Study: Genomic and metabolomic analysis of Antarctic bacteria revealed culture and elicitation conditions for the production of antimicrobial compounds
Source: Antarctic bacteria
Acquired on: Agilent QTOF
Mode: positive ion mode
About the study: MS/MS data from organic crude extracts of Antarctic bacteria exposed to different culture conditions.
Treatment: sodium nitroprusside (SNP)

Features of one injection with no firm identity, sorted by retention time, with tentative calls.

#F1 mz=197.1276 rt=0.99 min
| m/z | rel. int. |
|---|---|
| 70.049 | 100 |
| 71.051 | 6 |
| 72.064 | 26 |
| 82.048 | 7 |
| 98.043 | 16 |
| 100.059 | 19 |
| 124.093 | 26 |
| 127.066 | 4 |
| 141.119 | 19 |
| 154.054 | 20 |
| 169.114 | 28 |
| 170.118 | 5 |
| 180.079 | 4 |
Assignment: Composition C10H17N2O2+; not identified further. A better scan would help confirm this. Much of the strong signal is not assigned to this ion.

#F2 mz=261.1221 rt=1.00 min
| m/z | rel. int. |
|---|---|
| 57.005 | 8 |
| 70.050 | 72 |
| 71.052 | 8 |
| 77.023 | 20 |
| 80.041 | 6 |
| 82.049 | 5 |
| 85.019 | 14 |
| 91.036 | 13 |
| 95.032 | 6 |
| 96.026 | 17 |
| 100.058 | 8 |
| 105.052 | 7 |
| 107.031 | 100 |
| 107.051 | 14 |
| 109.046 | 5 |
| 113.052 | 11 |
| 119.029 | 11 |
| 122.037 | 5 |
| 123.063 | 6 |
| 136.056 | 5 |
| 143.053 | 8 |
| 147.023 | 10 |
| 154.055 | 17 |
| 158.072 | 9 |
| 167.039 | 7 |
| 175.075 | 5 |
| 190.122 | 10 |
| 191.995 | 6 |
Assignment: Composition C14H17N2O3+; not identified further. A better scan would help confirm this. Much of the strong signal is not assigned to this ion.

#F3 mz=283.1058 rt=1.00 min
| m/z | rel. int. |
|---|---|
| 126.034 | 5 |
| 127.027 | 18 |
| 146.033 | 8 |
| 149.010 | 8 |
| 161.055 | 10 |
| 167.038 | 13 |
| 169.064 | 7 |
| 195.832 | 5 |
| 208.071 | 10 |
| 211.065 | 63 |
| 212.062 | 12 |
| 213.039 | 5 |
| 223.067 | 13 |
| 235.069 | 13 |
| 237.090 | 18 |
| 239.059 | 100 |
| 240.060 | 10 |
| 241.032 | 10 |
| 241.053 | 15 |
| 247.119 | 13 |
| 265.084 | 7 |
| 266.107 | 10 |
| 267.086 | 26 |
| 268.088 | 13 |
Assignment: Composition C16H15N2O3+; not identified further. A better scan would help confirm this.
